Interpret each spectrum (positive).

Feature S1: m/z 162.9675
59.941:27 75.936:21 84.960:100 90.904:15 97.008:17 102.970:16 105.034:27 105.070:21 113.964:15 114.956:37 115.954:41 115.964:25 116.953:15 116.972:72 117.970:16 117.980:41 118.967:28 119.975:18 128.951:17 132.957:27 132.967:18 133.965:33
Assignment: Likely inorganic or metal-containing ion. Confidence 0.80. Observed at 0.3 min.

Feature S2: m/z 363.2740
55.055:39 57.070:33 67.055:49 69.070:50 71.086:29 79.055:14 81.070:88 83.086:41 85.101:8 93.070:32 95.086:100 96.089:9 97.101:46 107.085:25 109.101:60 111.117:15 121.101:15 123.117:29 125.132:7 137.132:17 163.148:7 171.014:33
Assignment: Ion formula probably C19H39O6+. This spectrum alone may not be enough to confirm it. Confidence 0.52. Observed at 0.1 min.
Peaks: 163.148 = C12H19+; 137.132 = C10H17+; 125.132 = C9H17+; 123.117 = C9H15+; 121.101 = C9H13+; 111.117 = C8H15+; 109.101 = C8H13+; 107.085 = C8H11+; 97.101 = C7H13+; 95.086 = C7H11+; 93.070 = C7H9+; 85.101 = C6H13+; 83.086 = C6H11+; 81.070 = C6H9+; 79.055 = C6H7+; 71.086 = C5H11+; 69.070 = C5H9+; 67.055 = C5H7+; 57.070 = C4H9+; 55.055 = C4H7+

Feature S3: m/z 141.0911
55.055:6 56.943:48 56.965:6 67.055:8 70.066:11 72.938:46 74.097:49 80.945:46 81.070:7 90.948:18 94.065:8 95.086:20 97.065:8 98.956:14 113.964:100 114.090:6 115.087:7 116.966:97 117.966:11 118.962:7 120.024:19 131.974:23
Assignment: Likely inorganic or metal-containing ion. Confidence 0.80. Observed at 2.0 min.

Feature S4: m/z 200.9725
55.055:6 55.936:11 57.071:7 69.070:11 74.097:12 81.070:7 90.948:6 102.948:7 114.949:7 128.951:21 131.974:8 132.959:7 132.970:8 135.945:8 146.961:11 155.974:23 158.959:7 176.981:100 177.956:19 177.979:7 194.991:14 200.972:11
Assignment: Likely inorganic or metal-containing ion. Confidence 0.80. Observed at 0.3 min.

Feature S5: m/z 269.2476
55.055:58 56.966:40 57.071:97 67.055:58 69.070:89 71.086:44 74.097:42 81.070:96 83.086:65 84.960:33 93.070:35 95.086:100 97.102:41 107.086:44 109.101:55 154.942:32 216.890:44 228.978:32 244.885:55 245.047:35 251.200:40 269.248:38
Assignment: Likely formula C17H32O2 ([M+H]+, ion C17H33O2+). Confidence 0.75. Observed at 1.2 min.
Peaks: 269.248 = C17H33O2+ (precursor); 109.101 = C8H13+; 107.086 = C8H11+; 97.102 = C7H13+; 95.086 = C7H11+; 93.070 = C7H9+; 83.086 = C6H11+; 81.070 = C6H9+; 71.086 = C5H11+; 69.070 = C5H9+; 67.055 = C5H7+; 57.071 = C4H9+; 55.055 = C4H7+

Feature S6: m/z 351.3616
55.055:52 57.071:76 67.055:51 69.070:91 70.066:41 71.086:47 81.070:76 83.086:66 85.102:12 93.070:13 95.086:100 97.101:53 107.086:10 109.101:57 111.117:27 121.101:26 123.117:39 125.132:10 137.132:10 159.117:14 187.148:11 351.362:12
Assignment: Small ions: 137.132 C10H17+, 125.132 C9H17+, 123.117 C9H15+, 121.101 C9H13+, 111.117 C8H15+, 109.101 C8H13+, 107.086 C8H11+, 97.101 C7H13+, 95.086 C7H11+, 93.070 C7H9+, 85.102 C6H13+, 83.086 C6H11+, 81.070 C6H9+, 71.086 C5H11+, 69.070 C5H9+, 67.055 C5H7+, 57.071 C4H9+, 55.055 C4H7+. Observed at 0.1 min.

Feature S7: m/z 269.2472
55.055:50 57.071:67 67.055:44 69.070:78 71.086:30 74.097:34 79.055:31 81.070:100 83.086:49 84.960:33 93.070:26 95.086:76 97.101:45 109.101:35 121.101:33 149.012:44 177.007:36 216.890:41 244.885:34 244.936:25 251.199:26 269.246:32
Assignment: Likely formula C17H32O2 ([M+H]+, ion C17H33O2+). Confidence 0.75. Observed at 1.6 min.
Peaks: 269.246 = C17H33O2+ (precursor); 121.101 = C9H13+; 109.101 = C8H13+; 97.101 = C7H13+; 95.086 = C7H11+; 93.070 = C7H9+; 83.086 = C6H11+; 81.070 = C6H9+; 79.055 = C6H7+; 71.086 = C5H11+; 69.070 = C5H9+; 67.055 = C5H7+; 57.071 = C4H9+; 55.055 = C4H7+

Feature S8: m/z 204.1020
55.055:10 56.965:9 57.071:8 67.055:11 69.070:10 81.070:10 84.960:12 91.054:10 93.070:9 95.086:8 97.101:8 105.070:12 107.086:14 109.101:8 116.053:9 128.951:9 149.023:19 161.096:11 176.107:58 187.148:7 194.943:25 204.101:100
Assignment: Ion formula probably C12H14NO2+. Another ion of the same compound would help confirm this. Confidence 0.87. Observed at 1.5 min.
Peaks: 204.101 = C12H14NO2+ (precursor); 176.107 = C11H14NO+; 161.096 = C11H13O+; 107.086 = C8H11+; 105.070 = C8H9+; 95.086 = C7H11+; 93.070 = C7H9+; 91.054 = C7H7+; 81.070 = C6H9+; 69.070 = C5H9+; 67.055 = C5H7+; 57.071 = C4H9+; 55.055 = C4H7+

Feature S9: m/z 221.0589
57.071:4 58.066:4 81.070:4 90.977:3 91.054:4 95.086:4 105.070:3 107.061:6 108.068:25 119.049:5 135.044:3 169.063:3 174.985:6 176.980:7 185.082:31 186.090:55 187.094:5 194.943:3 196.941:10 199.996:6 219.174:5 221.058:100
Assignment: Ion formula probably C10H10ClN4+. Confidence 0.66. Observed at 1.2 min.
Peaks: 221.058 = C10H10ClN4+ (precursor); 186.090 = C10H10N4+•; 185.082 = C10H9N4+; 108.068 = C6H8N2+•; 107.061 = C6H7N2+; 105.070 = C8H9+; 91.054 = C7H7+; 81.070 = C6H9+

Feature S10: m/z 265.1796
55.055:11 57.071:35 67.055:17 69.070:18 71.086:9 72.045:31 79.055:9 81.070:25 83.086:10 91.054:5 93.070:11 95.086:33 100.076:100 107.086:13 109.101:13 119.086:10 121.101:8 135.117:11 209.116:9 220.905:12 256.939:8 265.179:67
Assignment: Ion formula probably C16H25O3+. This spectrum alone may not be enough to confirm it. Confidence 0.71. Observed at 1.8 min.
Peaks: 265.179 = C16H25O3+ (precursor); 135.117 = C10H15+; 121.101 = C9H13+; 119.086 = C9H11+; 109.101 = C8H13+; 107.086 = C8H11+; 95.086 = C7H11+; 93.070 = C7H9+; 91.054 = C7H7+; 83.086 = C6H11+; 81.070 = C6H9+; 79.055 = C6H7+; 71.086 = C5H11+; 69.070 = C5H9+; 67.055 = C5H7+; 57.071 = C4H9+; 55.055 = C4H7+

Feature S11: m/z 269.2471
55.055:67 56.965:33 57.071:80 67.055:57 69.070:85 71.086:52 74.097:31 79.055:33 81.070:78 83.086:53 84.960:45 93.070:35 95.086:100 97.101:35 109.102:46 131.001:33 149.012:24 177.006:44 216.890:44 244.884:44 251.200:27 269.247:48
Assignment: Likely formula C17H32O2 ([M+H]+, ion C17H33O2+). Confidence 0.75. Observed at 0.3 min.
Peaks: 269.247 = C17H33O2+ (precursor); 109.102 = C8H13+; 97.101 = C7H13+; 95.086 = C7H11+; 93.070 = C7H9+; 83.086 = C6H11+; 81.070 = C6H9+; 79.055 = C6H7+; 71.086 = C5H11+; 69.070 = C5H9+; 67.055 = C5H7+; 57.071 = C4H9+; 55.055 = C4H7+

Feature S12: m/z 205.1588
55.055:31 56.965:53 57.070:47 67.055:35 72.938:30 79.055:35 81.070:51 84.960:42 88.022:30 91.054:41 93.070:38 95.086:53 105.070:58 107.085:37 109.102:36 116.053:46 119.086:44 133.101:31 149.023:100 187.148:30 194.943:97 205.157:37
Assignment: Likely formula C14H20O ([M+H]+, ion C14H21O+). Confidence 0.77. Observed at 0.8 min.
Peaks: 205.157 = C14H21O+ (precursor); 187.148 = C14H19+; 133.101 = C10H13+; 119.086 = C9H11+; 109.102 = C8H13+; 107.085 = C8H11+; 105.070 = C8H9+; 95.086 = C7H11+; 93.070 = C7H9+; 91.054 = C7H7+; 81.070 = C6H9+; 79.055 = C6H7+; 67.055 = C5H7+; 57.070 = C4H9+; 55.055 = C4H7+

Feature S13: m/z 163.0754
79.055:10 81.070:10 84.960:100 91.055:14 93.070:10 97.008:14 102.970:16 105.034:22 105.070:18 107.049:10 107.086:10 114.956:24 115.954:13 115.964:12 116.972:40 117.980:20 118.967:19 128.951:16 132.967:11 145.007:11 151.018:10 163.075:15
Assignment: Ion formula probably C10H11O2+. Some main peaks are unassigned, so the spectrum may be mixed. Observed at 0.3 min.

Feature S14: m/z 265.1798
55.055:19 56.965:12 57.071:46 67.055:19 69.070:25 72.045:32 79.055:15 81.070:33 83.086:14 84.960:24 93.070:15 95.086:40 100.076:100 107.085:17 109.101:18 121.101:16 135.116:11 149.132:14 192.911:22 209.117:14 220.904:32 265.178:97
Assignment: Ion formula probably C16H25O3+. This spectrum alone may not be enough to confirm it. Confidence 0.73. Observed at 0.4 min.
Peaks: 265.178 = C16H25O3+ (precursor); 209.117 = C12H17O3+; 149.132 = C11H17+; 135.116 = C10H15+; 121.101 = C9H13+; 109.101 = C8H13+; 107.085 = C8H11+; 95.086 = C7H11+; 93.070 = C7H9+; 83.086 = C6H11+; 81.070 = C6H9+; 79.055 = C6H7+; 69.070 = C5H9+; 67.055 = C5H7+; 57.071 = C4H9+; 55.055 = C4H7+

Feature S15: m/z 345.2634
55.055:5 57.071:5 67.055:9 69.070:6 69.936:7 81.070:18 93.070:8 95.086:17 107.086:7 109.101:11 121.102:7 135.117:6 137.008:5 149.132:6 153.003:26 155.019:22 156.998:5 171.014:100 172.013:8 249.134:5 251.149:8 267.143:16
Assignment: Ion formula probably C19H37O5+. This spectrum alone may not be enough to confirm it. Some main peaks are unassigned, so the spectrum may be mixed. Observed at 0.1 min.

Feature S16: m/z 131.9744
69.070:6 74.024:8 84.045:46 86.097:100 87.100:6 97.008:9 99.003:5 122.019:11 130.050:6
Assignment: No confident match or formula. Observed at 1.9 min.

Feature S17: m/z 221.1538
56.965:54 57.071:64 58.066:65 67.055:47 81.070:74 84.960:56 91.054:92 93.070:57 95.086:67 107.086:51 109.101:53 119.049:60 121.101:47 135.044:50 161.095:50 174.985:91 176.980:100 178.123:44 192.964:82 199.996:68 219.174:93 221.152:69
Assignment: Ion formula probably C14H21O2+. Confidence 0.78. Observed at 0.3 min.
Peaks: 221.152 = C14H21O2+ (precursor); 161.095 = C11H13O+; 135.044 = C8H7O2+; 121.101 = C9H13+; 119.049 = C8H7O+; 109.101 = C8H13+; 107.086 = C8H11+; 95.086 = C7H11+; 93.070 = C7H9+; 91.054 = C7H7+; 81.070 = C6H9+; 67.055 = C5H7+; 57.071 = C4H9+

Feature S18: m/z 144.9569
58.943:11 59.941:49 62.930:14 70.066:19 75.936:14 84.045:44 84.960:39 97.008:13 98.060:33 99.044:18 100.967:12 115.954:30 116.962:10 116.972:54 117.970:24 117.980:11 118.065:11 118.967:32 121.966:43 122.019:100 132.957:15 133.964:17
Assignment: Likely inorganic or metal-containing ion. Confidence 0.65. Observed at 0.3 min.

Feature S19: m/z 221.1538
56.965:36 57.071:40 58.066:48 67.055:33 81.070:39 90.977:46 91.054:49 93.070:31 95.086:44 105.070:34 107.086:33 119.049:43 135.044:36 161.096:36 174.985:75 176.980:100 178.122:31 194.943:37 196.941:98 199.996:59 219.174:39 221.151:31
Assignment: Ion formula probably C14H21O2+. Observed at 0.8 min.

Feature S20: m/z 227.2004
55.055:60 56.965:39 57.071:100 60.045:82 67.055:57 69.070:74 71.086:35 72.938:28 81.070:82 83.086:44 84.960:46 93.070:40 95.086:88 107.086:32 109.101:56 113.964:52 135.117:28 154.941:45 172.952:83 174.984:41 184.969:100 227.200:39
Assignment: Likely formula C14H26O2 ([M+H]+, ion C14H27O2+). Confidence 0.96. Observed at 0.7 min.
Peaks: 227.200 = C14H27O2+ (precursor); 109.101 = C8H13+; 107.086 = C8H11+; 95.086 = C7H11+; 93.070 = C7H9+; 83.086 = C6H11+; 81.070 = C6H9+; 71.086 = C5H11+; 69.070 = C5H9+; 67.055 = C5H7+; 57.071 = C4H9+; 55.055 = C4H7+

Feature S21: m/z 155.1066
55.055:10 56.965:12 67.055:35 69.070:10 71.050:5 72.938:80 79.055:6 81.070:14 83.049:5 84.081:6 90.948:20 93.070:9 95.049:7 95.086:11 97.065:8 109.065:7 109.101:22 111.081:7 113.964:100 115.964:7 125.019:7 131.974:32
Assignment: Likely formula C9H14O2 ([M+H]+, ion C9H15O2+). Some main peaks are unassigned, so the spectrum may be mixed. Observed at 1.9 min.

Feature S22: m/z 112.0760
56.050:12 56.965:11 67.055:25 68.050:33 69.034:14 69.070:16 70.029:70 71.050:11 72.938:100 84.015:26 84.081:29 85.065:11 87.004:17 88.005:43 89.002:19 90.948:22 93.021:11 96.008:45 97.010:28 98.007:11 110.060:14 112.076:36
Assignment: Ion formula probably C6H10NO+. Another ion of the same compound would help confirm this. Observed at 0.5 min.

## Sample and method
Instrument: Q Exactive Plus
Sample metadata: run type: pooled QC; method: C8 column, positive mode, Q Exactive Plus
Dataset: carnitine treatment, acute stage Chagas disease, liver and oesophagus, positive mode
